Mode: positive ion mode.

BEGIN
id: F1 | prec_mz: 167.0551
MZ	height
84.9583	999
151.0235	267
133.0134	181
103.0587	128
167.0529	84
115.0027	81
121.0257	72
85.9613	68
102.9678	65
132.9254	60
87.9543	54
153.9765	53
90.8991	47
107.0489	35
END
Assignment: Ion formula probably C5H11O6+. This scan alone may not settle the call. Much of the strong signal is not assigned to this ion. It comes off at 2.9 min.

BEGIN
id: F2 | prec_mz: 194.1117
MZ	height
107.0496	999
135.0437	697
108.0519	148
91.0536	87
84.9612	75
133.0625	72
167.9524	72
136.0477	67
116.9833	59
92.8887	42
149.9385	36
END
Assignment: Unassigned. It comes off at 3.1 min.

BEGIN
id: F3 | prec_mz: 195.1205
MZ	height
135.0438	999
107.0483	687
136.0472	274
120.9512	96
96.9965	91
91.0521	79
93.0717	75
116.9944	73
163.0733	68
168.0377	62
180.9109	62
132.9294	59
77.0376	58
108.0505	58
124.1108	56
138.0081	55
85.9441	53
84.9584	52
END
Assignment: Ion formula C11H16NO2+; adduct and structure open. The selected precursor is its M+1 isotope peak. It comes off at 3.1 min.

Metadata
Mass spectrometer: maXis
Study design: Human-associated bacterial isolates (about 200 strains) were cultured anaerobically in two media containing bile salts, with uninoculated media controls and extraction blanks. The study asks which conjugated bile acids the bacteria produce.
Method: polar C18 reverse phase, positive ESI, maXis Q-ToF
Run type: blank
Data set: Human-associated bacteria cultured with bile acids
